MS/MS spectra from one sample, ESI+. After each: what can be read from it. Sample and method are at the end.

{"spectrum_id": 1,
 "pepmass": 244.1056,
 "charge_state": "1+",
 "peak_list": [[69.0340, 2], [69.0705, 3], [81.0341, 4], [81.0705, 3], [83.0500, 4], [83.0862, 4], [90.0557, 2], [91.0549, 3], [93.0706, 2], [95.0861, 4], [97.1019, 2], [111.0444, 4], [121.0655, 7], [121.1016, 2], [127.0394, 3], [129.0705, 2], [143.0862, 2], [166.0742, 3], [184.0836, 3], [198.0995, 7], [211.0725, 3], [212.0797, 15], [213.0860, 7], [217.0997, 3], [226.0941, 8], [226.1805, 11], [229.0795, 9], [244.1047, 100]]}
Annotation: Losses from the precursor: CH4O to 212.0797. By mass alone: 121.1016 C9H13+, 121.0655 C8H9O+, 111.0444 C6H7O2+, 97.1019 C7H13+, 95.0861 C7H11+, 93.0706 C7H9+, 91.0549 C7H7+, 90.0557 C3H8NO2+, 83.0862 C6H11+, 83.0500 C5H7O+, 81.0705 C6H9+, 81.0341 C5H5O+, 69.0705 C5H9+, 69.0340 C4H5O+. Possible markers: 91.0549 (benzyl or tropylium). Eluted at 16.1 min.

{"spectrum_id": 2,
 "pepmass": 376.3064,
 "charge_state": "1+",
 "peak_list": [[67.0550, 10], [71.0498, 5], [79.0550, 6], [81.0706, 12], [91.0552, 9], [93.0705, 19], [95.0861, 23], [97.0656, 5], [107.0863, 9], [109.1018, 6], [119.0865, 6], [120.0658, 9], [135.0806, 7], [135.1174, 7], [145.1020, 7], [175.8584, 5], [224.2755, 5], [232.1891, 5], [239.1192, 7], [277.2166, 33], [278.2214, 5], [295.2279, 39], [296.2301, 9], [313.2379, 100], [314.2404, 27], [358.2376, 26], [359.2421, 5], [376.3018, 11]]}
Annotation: Best ion formula, uncertain: C20H42NO5+. The call may need more than this one scan. Eluted at 16.3 min.

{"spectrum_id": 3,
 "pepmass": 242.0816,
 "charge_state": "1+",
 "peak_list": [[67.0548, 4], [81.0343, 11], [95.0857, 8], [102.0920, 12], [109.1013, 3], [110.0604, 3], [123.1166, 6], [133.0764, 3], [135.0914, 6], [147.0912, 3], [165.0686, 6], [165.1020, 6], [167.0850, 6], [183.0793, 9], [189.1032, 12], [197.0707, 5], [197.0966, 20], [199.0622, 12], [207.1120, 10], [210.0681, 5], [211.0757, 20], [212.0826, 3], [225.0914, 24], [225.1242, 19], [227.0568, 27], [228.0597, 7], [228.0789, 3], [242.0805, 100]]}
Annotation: By mass alone: 133.0764 C8H9N2+, 110.0604 C6H8NO+, 102.0920 C5H12NO+, 81.0343 C5H5O+, 67.0548 C5H7+. Eluted at 16.3 min.

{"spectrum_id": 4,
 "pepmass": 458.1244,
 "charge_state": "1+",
 "peak_list": [[86.0971, 2], [107.0861, 3], [129.0700, 4], [132.0451, 17, "C8H6NO+"], [157.0650, 32, "C11H9O+"], [228.1385, 4], [239.0726, 3], [251.0703, 11], [252.0794, 19, "C16H12O3+•"], [256.1335, 14], [267.0678, 4], [324.1017, 3], [338.1188, 9, "C23H16NO2+ (C3H4O5 lost)"], [339.1232, 2], [351.0869, 3], [352.0977, 8, "C23H14NO3+ (C3H6O4 lost)"], [353.1038, 3], [356.1284, 10], [366.1124, 9], [369.1011, 8], [384.1245, 100, "C24H18NO4+ (C2H2O3 lost)"], [385.1275, 22], [458.1229, 9, "C26H20NO7+ (precursor)"]]}
Annotation: Best ion formula, uncertain: C26H20NO7+. Estimated probability 0.51. Eluted at 16.4 min.

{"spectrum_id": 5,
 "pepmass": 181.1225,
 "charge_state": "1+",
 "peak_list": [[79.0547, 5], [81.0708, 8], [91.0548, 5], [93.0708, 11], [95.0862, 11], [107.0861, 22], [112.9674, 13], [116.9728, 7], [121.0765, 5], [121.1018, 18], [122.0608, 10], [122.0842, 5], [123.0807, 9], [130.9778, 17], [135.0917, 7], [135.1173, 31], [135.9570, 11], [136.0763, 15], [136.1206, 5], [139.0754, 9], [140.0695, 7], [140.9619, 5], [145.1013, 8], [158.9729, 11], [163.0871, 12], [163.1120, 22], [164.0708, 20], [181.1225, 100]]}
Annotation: The ion is C11H17O2+. Eluted at 16.4 min.

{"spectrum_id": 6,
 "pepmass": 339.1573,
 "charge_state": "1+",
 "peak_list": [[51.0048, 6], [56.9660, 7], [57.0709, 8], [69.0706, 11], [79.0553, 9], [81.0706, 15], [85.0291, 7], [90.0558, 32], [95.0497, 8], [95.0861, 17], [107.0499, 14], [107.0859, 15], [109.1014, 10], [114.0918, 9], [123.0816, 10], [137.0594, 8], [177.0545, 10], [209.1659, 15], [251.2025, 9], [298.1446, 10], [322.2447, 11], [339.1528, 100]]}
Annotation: By mass alone: 123.0816 C8H11O+, 114.0918 C6H12NO+, 109.1014 C8H13+, 107.0859 C8H11+, 107.0499 C7H7O+, 95.0861 C7H11+, 95.0497 C6H7O+, 90.0558 C3H8NO2+, 85.0291 C4H5O2+, 81.0706 C6H9+, 69.0706 C5H9+. Eluted at 16.5 min.

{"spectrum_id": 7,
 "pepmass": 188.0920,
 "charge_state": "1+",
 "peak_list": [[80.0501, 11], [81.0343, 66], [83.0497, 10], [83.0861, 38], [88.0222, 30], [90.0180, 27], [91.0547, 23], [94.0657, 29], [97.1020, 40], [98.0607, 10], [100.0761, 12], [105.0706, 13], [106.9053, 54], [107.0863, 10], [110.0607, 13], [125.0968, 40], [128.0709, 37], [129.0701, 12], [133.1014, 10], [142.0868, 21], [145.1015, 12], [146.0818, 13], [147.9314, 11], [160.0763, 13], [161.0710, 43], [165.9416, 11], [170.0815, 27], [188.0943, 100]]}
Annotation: Losses from the precursor: H2O to 170.0815, C2H2O to 146.0818, CH2O2 to 142.0868, C2H4O2 to 128.0709. By mass alone: 146.0818 C6H12NO3+, 142.0868 C7H12NO2+, 128.0709 C6H10NO2+, 125.0968 C8H13O+, 110.0607 C6H8NO+, 100.0761 C5H10NO+, 98.0607 C5H8NO+, 94.0657 C6H8N+, 83.0861 C6H11+, 83.0497 C5H7O+, 81.0343 C5H5O+, 80.0501 C5H6N+. Eluted at 16.5 min.

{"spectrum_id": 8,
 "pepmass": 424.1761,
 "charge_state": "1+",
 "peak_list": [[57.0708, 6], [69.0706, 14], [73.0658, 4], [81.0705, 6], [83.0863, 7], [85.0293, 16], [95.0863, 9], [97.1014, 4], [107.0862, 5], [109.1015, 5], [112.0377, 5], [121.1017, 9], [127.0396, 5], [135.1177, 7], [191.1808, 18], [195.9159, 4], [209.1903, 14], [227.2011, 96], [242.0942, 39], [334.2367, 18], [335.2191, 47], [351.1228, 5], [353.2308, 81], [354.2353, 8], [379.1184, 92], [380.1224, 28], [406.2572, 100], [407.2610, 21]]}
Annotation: Losses from the precursor: C2H7N to 379.1184. By mass alone: 135.1177 C10H15+, 121.1017 C9H13+, 109.1015 C8H13+, 107.0862 C8H11+, 95.0863 C7H11+, 85.0293 C4H5O2+, 83.0863 C6H11+, 81.0705 C6H9+, 69.0706 C5H9+. Eluted at 16.5 min.

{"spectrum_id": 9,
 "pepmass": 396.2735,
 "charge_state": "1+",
 "peak_list": [[56.0503, 3, "C3H6N+"], [60.0454, 2, "C2H6NO+"], [67.0550, 7, "C5H7+"], [72.0814, 3, "C4H10N+"], [74.0607, 16, "C3H8NO+"], [81.0708, 5, "C6H9+"], [83.0863, 4, "C6H11+"], [90.0554, 3, "C3H8NO2+"], [93.0704, 4, "C7H9+"], [95.0860, 6, "C7H11+"], [102.0555, 12, "C4H8NO2+"], [107.0864, 4, "C8H11+"], [109.1018, 4, "C8H13+"], [119.0846, 3], [120.0657, 16, "C4H10NO3+"], [126.0918, 3, "C7H12NO+"], [127.0431, 3], [137.8713, 3], [180.8997, 3], [181.1237, 3, "C11H17O2+"], [206.1915, 3, "C14H24N+ (C8H14O5 lost)"], [259.0526, 3], [259.2780, 3], [277.2184, 3, "C18H29O2+ (C4H9NO3 lost)"], [378.2220, 3], [378.2643, 30], [379.2644, 6], [396.2769, 100, "C22H38NO5+ (precursor)"]]}
Annotation: Likely formula C22H37NO5 ([M+H]+, ion C22H38NO5+). Likely class: Carboxylic acids and derivatives. Estimated probability 0.90. Eluted at 16.5 min.

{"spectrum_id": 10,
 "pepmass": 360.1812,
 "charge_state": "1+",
 "peak_list": [[60.0450, 10, "C2H6NO+"], [69.0708, 11, "C5H9+"], [73.0289, 7, "C3H5O2+"], [81.0706, 12, "C6H9+"], [90.0556, 23, "C3H8NO2+"], [93.0707, 6, "C7H9+"], [95.0860, 8, "C7H11+"], [102.0556, 9, "C4H8NO2+"], [103.0395, 27, "C4H7O3+"], [109.0650, 11, "C7H9O+"], [121.1012, 8, "C9H13+"], [123.0813, 9, "C8H11O+"], [155.0740, 8, "C11H9N+•"], [156.0811, 9, "C11H10N+"], [167.0714, 6, "C9H11O3+ (C11H15NO2 lost)"], [168.0810, 22, "C12H10N+ (C8H16O5 lost)"], [214.0868, 10, "C13H12NO2+ (C7H14O3 lost)"], [258.1487, 11], [264.2331, 9], [270.1495, 32, "C17H20NO2+ (C3H6O3 lost)"], [282.1483, 32, "C15H22O5+•"], [300.1593, 27], [324.1633, 7], [324.2551, 13], [325.2014, 7], [342.2648, 28], [343.2675, 7], [360.1814, 100, "C20H26NO5+ (precursor)"]]}
Annotation: Best ion formula, uncertain: C20H26NO5+. Estimated probability 0.65. Eluted at 16.5 min.

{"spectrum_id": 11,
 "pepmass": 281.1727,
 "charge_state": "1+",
 "peak_list": [[55.0551, 3, "C4H7+"], [67.0550, 4, "C5H7+"], [69.0707, 4, "C5H9+"], [79.0548, 5, "C6H7+"], [81.0707, 14, "C6H9+"], [83.0497, 4, "C5H7O+ (C9H19NaO3 lost)"], [85.0652, 4, "C5H9O+ (C9H17NaO3 lost)"], [90.9772, 4], [93.0708, 4, "C7H9+ (C7H17NaO4 lost)"], [95.0861, 15, "C7H11+ (C7H15NaO4 lost)"], [103.0759, 5, "C5H11O2+ (C9H15NaO2 lost)"], [105.0704, 4, "C8H9+ (C6H17NaO4 lost)"], [107.0862, 5, "C8H11+ (C6H15NaO4 lost)"], [109.1021, 6, "C8H13+ (C6H13NaO4 lost)"], [119.0861, 4, "C9H11+ (C5H15NaO4 lost)"], [131.0857, 4, "C10H11+ (C4H15NaO4 lost)"], [134.0969, 6], [281.1742, 100, "C14H26NaO4+ (precursor)"]]}
Annotation: Best ion formula, uncertain: C14H26NaO4+. The call may need more than this one scan. Estimated probability 0.71. Eluted at 16.5 min.

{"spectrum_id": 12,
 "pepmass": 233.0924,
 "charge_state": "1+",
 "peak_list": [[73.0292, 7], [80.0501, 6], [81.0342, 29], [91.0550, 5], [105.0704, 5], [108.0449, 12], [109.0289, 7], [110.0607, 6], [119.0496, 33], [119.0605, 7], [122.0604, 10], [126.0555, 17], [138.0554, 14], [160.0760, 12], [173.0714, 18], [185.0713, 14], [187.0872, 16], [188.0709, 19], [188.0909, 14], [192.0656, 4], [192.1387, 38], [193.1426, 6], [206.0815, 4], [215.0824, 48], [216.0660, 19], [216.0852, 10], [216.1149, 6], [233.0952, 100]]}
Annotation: Losses from the precursor: NH3 to 216.0660, H2O to 215.0824, CH3NO to 188.0709, C2H4O2 to 173.0714. By mass alone: 138.0554 C7H8NO2+, 126.0555 C6H8NO2+, 122.0604 C7H8NO+, 110.0607 C6H8NO+, 109.0289 C6H5O2+, 108.0449 C6H6NO+, 105.0704 C8H9+, 91.0550 C7H7+, 81.0342 C5H5O+, 80.0501 C5H6N+, 73.0292 C3H5O2+. Eluted at 16.5 min.

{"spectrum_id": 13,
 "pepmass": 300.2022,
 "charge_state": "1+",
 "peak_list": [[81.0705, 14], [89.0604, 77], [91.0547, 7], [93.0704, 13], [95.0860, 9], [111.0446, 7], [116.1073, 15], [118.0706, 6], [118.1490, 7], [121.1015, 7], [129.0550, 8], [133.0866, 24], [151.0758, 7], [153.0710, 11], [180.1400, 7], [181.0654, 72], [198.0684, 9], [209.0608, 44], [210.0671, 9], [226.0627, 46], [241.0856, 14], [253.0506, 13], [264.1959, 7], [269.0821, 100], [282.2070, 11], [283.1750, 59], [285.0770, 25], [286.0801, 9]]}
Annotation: Best ion formula, uncertain: C12H30NO7+. This scan alone may not settle the call. Much of the strong signal is not assigned to this ion. Eluted at 16.5 min.

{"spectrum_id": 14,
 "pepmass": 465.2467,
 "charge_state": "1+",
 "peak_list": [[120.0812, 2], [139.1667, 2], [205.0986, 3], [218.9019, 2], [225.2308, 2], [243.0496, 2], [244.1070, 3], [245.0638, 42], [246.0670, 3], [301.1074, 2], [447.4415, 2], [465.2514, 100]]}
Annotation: By mass alone: 120.0812 C8H10N+. Eluted at 16.5 min.

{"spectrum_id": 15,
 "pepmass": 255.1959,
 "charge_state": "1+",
 "peak_list": [[55.0552, 4, "C4H7+"], [67.0551, 11, "C5H7+ (C10H20O3 lost)"], [69.0708, 21, "C5H9+ (C10H18O3 lost)"], [71.0500, 3], [79.0552, 9, "C6H7+ (C9H20O3 lost)"], [81.0707, 21, "C6H9+ (C9H18O3 lost)"], [83.0498, 4], [83.0865, 7, "C6H11+ (C9H16O3 lost)"], [89.0604, 3], [93.0705, 15, "C7H9+ (C8H18O3 lost)"], [95.0861, 25, "C7H11+ (C8H16O3 lost)"], [97.0656, 7, "C6H9O+ (C9H18O2 lost)"], [97.1020, 9, "C7H13+ (C8H14O3 lost)"], [105.0705, 4], [107.0863, 8, "C8H11+ (C7H16O3 lost)"], [109.1017, 14, "C8H13+ (C7H14O3 lost)"], [121.1018, 10, "C9H13+ (C6H14O3 lost)"], [129.0703, 14, "C10H9+ (C5H18O3 lost)"], [135.1175, 12, "C10H15+ (C5H12O3 lost)"], [157.0653, 100], [179.0861, 4], [197.0967, 15], [207.0815, 3], [219.1751, 9, "C15H23O+ (2 H2O lost)"], [228.1393, 11], [237.1855, 30, "C15H25O2+ (H2O lost)"], [238.1898, 11], [255.1938, 14]]}
Annotation: The ion is C15H27O3+. Estimated probability 1.00. Eluted at 16.7 min.

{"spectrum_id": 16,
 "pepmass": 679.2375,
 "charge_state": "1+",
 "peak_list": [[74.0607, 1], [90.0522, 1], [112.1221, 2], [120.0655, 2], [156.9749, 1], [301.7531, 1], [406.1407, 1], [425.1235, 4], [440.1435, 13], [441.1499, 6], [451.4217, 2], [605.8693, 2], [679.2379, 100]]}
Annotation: By mass alone: 74.0607 C3H8NO+. Eluted at 16.7 min.

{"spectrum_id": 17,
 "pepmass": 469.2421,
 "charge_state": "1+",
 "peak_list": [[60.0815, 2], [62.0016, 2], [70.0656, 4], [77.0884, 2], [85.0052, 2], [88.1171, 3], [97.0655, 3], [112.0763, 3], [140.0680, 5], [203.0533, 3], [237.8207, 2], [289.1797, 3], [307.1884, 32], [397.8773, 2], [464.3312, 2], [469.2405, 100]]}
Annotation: Losses from the precursor: C6H12O6 to 289.1797. By mass alone: 112.0763 C6H10NO+, 97.0655 C6H9O+, 70.0656 C4H8N+, 60.0815 C3H10N+. Eluted at 16.7 min.

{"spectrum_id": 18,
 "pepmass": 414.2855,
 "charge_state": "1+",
 "peak_list": [[55.0552, 4, "C4H7+"], [56.0502, 22, "C3H6N+"], [67.0550, 8, "C5H7+"], [69.0705, 5, "C5H9+"], [74.0609, 61, "C3H8NO+"], [79.0550, 6, "C6H7+"], [81.0705, 9, "C6H9+"], [88.0762, 16, "C4H10NO+"], [93.0705, 9, "C7H9+"], [95.0861, 7, "C7H11+"], [102.0556, 60, "C4H8NO2+"], [106.0501, 4], [107.0865, 5, "C8H11+"], [112.0764, 13, "C6H10NO+"], [120.0661, 100, "C4H10NO3+"], [123.0415, 6], [125.0964, 6, "C8H13O+"], [135.1167, 4, "C10H15+"], [137.0968, 4, "C9H13O+"], [277.2175, 7, "C18H29O2+ (C4H11NO4 lost)"], [310.9792, 4], [312.0713, 43], [347.1797, 4], [351.2180, 5, "C20H31O5+ (C2H9NO lost)"], [378.2643, 13], [396.2751, 62], [397.2744, 15], [414.2893, 26, "C22H40NO6+ (precursor)"]]}
Annotation: Likely formula C22H39NO6 ([M+H]+, ion C22H40NO6+). Estimated probability 0.85. Eluted at 16.7 min.

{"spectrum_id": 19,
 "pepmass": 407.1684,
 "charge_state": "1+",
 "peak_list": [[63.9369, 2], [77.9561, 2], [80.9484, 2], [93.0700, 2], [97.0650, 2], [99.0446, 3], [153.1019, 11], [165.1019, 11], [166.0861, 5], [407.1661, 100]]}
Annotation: By mass alone: 99.0446 C5H7O2+, 97.0650 C6H9O+, 93.0700 C7H9+. Eluted at 16.9 min.

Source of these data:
Source: Cyrtopodium glutiniferum
Acquired on: Q Exactive Plus
Preparation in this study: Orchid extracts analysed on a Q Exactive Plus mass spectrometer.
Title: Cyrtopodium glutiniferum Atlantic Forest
